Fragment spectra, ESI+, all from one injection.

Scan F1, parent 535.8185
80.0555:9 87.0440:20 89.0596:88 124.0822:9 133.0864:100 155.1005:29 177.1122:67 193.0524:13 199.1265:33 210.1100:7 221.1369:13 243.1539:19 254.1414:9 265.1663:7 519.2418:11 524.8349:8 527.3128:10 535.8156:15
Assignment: Fragments with one fitting formula: 89.0596 C4H9O2+, 87.0440 C4H7O2+. Often a marker: 89.0596 (polyethylene glycol unit); isomers are possible. It comes off at 3.7 min.

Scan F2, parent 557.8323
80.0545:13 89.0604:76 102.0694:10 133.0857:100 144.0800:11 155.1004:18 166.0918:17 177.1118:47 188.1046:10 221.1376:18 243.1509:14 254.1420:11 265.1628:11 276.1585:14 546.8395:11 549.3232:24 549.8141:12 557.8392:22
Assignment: Fragments with one fitting formula: 89.0604 C4H9O2+. Often a marker: 89.0604 (polyethylene glycol unit); isomers are possible. It comes off at 3.7 min.

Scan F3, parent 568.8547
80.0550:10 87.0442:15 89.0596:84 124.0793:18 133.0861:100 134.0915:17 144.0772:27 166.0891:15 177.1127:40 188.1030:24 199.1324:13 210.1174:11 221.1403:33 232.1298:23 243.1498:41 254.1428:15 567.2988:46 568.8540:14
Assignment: Fragments with one fitting formula: 89.0596 C4H9O2+, 87.0442 C4H7O2+. Often a marker: 89.0596 (polyethylene glycol unit); isomers are possible. It comes off at 3.7 min.

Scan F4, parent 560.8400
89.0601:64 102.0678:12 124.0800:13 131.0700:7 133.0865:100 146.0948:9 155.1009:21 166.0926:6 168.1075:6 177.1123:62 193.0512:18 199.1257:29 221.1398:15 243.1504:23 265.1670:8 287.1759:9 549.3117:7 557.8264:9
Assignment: Fragments with one fitting formula: 89.0601 C4H9O2+. Often a marker: 89.0601 (polyethylene glycol unit); isomers are possible. It comes off at 3.7 min.

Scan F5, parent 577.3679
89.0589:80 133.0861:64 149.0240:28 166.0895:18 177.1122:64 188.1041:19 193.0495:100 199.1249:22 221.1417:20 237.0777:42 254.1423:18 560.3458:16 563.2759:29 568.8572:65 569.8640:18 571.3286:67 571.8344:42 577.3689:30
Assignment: Fragments with one fitting formula: 89.0589 C4H9O2+. Often a marker: 89.0589 (polyethylene glycol unit); isomers are possible. It comes off at 3.7 min.

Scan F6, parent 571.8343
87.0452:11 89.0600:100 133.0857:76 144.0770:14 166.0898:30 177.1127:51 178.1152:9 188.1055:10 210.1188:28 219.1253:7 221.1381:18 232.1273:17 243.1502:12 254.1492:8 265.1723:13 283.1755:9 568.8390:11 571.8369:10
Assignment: Fragments with one fitting formula: 89.0600 C4H9O2+, 87.0452 C4H7O2+. Often a marker: 89.0600 (polyethylene glycol unit); isomers are possible. It comes off at 3.7 min.

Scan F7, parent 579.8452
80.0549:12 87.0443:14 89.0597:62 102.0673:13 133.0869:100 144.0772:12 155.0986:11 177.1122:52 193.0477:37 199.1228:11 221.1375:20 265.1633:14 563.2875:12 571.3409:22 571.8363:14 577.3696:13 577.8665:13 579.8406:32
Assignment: Fragments with one fitting formula: 89.0597 C4H9O2+, 87.0443 C4H7O2+. Often a marker: 89.0597 (polyethylene glycol unit); isomers are possible. It comes off at 3.7 min.

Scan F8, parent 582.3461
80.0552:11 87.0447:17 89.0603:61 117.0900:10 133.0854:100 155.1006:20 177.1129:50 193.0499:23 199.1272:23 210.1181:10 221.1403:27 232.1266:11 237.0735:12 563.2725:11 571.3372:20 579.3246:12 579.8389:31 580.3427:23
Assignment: Fragments with one fitting formula: 89.0603 C4H9O2+, 87.0447 C4H7O2+. Often a marker: 89.0603 (polyethylene glycol unit); isomers are possible. It comes off at 3.7 min.

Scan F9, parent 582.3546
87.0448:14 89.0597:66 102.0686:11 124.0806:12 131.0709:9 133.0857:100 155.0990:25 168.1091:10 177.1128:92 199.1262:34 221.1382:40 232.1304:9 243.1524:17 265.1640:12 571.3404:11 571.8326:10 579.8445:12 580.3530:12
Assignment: Fragments with one fitting formula: 131.0709 C6H11O3+, 89.0597 C4H9O2+, 87.0448 C4H7O2+. Often a marker: 89.0597 (polyethylene glycol unit); isomers are possible. It comes off at 3.8 min.

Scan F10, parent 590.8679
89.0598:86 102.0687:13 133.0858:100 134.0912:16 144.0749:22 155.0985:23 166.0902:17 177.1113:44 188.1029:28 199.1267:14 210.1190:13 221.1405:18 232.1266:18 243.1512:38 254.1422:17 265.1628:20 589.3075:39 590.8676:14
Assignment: Fragments with one fitting formula: 89.0598 C4H9O2+. Often a marker: 89.0598 (polyethylene glycol unit); isomers are possible. It comes off at 3.8 min.

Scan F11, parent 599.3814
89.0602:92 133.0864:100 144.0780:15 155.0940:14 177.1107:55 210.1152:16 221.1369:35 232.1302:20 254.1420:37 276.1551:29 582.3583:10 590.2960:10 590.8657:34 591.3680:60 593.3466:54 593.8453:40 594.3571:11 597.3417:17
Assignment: Precursor loses NH3 to 582.3583. Fragments with one fitting formula: 89.0602 C4H9O2+. Often a marker: 89.0602 (polyethylene glycol unit); isomers are possible. It comes off at 3.8 min.

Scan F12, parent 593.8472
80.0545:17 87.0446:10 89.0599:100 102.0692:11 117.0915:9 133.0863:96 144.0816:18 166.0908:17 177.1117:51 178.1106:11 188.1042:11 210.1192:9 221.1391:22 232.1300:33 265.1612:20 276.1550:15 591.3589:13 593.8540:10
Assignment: Fragments with one fitting formula: 144.0816 C10H10N+, 117.0915 C6H13O2+, 89.0599 C4H9O2+, 87.0446 C4H7O2+. Often a marker: 89.0599 (polyethylene glycol unit); isomers are possible. It comes off at 3.8 min.

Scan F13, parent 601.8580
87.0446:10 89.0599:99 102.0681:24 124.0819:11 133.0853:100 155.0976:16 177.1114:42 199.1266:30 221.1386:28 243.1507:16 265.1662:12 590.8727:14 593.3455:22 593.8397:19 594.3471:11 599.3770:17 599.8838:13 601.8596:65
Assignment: Fragments with one fitting formula: 89.0599 C4H9O2+, 87.0446 C4H7O2+. Often a marker: 89.0599 (polyethylene glycol unit); isomers are possible. It comes off at 3.8 min.

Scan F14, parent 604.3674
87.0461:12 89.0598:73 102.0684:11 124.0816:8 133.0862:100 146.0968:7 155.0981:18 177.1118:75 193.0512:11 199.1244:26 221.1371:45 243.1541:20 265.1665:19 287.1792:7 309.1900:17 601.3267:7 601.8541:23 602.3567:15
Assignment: Best ion formula, uncertain: C30H54NO11+. This scan alone may not settle the call. It comes off at 3.8 min.
Peak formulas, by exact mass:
- 309.1900: C14H29O7+
- 287.1792: C22H23+
- 265.1665: C12H25O6+
- 221.1371: C10H21O5+
- 193.0512: C13H7NO+•
- 146.0968: C10H12N+
- 89.0598: C4H9O2+

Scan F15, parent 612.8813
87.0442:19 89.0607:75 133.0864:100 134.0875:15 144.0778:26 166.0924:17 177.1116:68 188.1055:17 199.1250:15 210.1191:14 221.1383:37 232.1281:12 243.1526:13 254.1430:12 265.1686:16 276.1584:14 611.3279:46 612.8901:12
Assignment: Fragments with one fitting formula: 89.0607 C4H9O2+, 87.0442 C4H7O2+. Often a marker: 89.0607 (polyethylene glycol unit); isomers are possible. It comes off at 3.8 min.

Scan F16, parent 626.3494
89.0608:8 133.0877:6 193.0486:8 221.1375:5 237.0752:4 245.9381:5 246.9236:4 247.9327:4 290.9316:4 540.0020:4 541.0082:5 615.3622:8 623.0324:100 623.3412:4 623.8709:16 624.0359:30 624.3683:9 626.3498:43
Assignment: Best ion formula, uncertain: C30H53NNaO11+. This ion alone may not settle the call. Some main peaks are unassigned, so the spectrum may be mixed. It comes off at 3.8 min.

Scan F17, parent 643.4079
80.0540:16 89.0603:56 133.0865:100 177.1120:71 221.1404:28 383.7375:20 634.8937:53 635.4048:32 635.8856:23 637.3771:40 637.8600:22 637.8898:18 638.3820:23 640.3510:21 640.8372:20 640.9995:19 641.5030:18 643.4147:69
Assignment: Fragments with one fitting formula: 89.0603 C4H9O2+. Often a marker: 89.0603 (polyethylene glycol unit); isomers are possible. It comes off at 3.8 min.

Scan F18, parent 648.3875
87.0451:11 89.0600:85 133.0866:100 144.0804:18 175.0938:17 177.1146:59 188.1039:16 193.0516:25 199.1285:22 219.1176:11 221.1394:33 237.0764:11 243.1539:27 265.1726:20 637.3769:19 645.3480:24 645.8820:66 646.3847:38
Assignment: Fragments with one fitting formula: 144.0804 C10H10N+, 89.0600 C4H9O2+, 87.0451 C4H7O2+. Often a marker: 89.0600 (polyethylene glycol unit); isomers are possible. It comes off at 3.8 min.

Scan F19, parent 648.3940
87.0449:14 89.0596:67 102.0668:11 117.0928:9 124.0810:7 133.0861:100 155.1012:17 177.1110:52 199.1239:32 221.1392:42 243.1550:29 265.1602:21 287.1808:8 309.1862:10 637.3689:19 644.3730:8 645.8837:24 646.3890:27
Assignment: Best ion formula, uncertain: C32H58NO12+. This scan alone may not settle the call. It comes off at 3.8 min.
Peak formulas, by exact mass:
- 309.1862: C21H25O2+
- 287.1808: C22H23+
- 265.1602: C19H21O+
- 221.1392: C10H21O5+
- 89.0596: C4H9O2+
- 87.0449: C4H7O2+

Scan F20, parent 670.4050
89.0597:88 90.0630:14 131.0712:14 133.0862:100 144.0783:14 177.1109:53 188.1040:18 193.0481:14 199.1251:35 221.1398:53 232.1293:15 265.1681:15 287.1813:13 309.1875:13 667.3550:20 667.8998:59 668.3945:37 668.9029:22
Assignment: Fragments with one fitting formula: 131.0712 C6H11O3+, 89.0597 C4H9O2+. Often a marker: 89.0597 (polyethylene glycol unit); isomers are possible. It comes off at 3.9 min.

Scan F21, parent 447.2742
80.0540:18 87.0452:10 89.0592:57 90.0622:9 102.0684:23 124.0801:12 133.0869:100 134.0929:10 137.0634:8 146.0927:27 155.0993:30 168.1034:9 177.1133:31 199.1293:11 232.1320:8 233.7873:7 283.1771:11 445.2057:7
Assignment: Fragments with one fitting formula: 89.0592 C4H9O2+. Often a marker: 89.0592 (polyethylene glycol unit); isomers are possible. It comes off at 3.9 min.

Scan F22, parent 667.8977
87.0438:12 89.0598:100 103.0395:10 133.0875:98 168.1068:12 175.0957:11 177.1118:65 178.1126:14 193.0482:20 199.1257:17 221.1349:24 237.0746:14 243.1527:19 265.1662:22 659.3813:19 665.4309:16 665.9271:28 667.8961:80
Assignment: Fragments with one fitting formula: 103.0395 C4H7O3+, 89.0598 C4H9O2+, 87.0438 C4H7O2+. Often a marker: 89.0598 (polyethylene glycol unit); isomers are possible. It comes off at 3.9 min.

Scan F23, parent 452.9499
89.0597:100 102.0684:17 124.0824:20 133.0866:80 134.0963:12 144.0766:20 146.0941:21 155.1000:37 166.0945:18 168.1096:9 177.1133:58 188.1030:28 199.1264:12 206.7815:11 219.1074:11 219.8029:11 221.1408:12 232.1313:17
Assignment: Fragments with one fitting formula: 144.0766 C5H10N3O2+, 134.0963 C9H12N+, 89.0597 C4H9O2+. Often a marker: 89.0597 (polyethylene glycol unit); isomers are possible. Candidate ion formulas, none certain: C12H17BrCl2KN4O3+, score 0.28. It comes off at 3.9 min.

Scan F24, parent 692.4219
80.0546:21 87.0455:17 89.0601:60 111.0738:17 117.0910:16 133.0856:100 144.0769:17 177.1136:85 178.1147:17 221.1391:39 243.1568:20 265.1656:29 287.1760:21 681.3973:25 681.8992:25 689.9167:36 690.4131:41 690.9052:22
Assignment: Best ion formula, uncertain: C34H62NO13+. This scan alone may not settle the call. It comes off at 3.9 min.

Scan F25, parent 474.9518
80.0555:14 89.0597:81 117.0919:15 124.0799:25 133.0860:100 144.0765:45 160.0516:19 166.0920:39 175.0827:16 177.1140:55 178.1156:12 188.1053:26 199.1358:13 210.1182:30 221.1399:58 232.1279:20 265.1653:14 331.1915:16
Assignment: Fragments with one fitting formula: 144.0765 C5H10N3O2+, 117.0919 C6H13O2+, 89.0597 C4H9O2+. Often a marker: 89.0597 (polyethylene glycol unit); isomers are possible. It comes off at 3.9 min.

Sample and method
Sample origin: Homo sapiens
Instrument: maXis
Preparation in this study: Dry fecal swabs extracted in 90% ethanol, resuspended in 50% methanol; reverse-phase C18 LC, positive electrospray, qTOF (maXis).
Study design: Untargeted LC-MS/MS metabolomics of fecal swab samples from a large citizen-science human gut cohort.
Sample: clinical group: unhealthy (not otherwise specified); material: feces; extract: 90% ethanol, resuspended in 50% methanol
Dataset: AmericanGut3K dataset
Accession: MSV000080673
